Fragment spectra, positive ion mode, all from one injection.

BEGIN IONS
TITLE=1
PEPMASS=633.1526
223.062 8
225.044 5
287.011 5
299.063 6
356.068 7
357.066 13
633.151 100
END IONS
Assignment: Likely siloxane background ion. RT 544 s.

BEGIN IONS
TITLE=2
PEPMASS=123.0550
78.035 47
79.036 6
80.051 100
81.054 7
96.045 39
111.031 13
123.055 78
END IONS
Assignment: Ion formula probably C6H7N2O+. This scan alone may not settle the call. RT 19 s.

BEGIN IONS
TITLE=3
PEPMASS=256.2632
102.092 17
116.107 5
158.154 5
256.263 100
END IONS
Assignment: Ion C16H34NO+, likely [M+H]+ of C16H33NO; structure open. RT 467 s.

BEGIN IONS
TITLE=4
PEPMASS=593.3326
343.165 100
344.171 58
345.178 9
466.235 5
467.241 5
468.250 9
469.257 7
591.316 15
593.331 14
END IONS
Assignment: Ion C33H45N4O6+, likely [M+H]+ of C33H44N4O6; structure open. Class: Tetrapyrroles and derivatives. RT 249 s.
Ranked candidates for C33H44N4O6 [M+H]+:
  CCC1=C(C)C(=O)NC1CC1=NC(=Cc2[nH]c(CC3NC(=O)C(CC)C3C)c(C)c2CCC(=O)O)C(CCC(=O)O)=C1C (in silico), p=0.12
  CCC=C(C)C(Cc1[nH]c(C=C2N=C(CC3NC(=O)C(C)=C3CC)C(C)=C2CCC(=O)O)c(CCC(=O)O)c1C)NC=O, p=0.04
  other, p=0.84
Fragment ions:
  343.165 C19H23N2O4+
  344.171 C19H24N2O4+•
  345.178 C14H25N4O6+
  468.250 C26H34N3O5+ (C7H11NO lost)
  593.331 C33H45N4O6+ (precursor)

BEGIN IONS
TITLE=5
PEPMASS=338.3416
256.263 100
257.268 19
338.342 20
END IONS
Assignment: Likely N-cyclohexylhexadecanamide, CCCCCCCCCCCCCCCC(=O)NC1CCCCC1 or a close isomer (C22H43NO, [M+H]+). Class: Fatty Acyls. RT 545 s.
Ranked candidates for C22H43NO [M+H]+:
  N-cyclohexylhexadecanamide, CCCCCCCCCCCCCCCC(=O)NC1CCCCC1, p=0.75
  other, p=0.25
Fragment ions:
  256.263 C16H34NO+ (C6H10 lost)
  338.342 C22H44NO+ (precursor)

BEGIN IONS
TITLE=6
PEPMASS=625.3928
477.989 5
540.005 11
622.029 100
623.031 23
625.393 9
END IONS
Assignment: Ion formula probably C34H57O10+. This spectrum alone may not be enough to confirm it. Some main peaks are unassigned, so the spectrum may be mixed. RT 403 s.

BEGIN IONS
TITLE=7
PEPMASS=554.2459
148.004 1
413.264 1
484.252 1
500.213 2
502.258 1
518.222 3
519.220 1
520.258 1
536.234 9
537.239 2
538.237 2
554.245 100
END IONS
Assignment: Mass differences fit H2O to 536.234, H2S to 520.258, 3 H2O to 500.213. No confident formula. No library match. RT 264 s.

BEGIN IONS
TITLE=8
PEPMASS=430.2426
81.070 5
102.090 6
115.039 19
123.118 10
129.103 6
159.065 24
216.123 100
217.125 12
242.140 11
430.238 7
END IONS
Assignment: Likely COC(=O)CCC(=O)OCCN1C(C)(C)CC(OC(=O)CCC(=O)OC)CC1(C)C (C21H35NO8, [M+H]+). Class: Carboxylic acids and derivatives. RT 206 s.
Ranked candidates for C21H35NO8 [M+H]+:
  COC(=O)CCC(=O)OCCN1C(C)(C)CC(OC(=O)CCC(=O)OC)CC1(C)C, p=0.78
  other, p=0.22
Fragment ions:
  81.070 C6H9+
  115.039 C5H7O3+ (*C(=O)CCC(=O)OC)
  159.065 C7H11O4+ (*CCOC(=O)CCC(=O)OC)
  216.123 C10H18NO4+
  242.140 C12H20NO4+ (C9H16O4 lost)

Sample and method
Sample origin: Mus musculus
MS platform: impact
Run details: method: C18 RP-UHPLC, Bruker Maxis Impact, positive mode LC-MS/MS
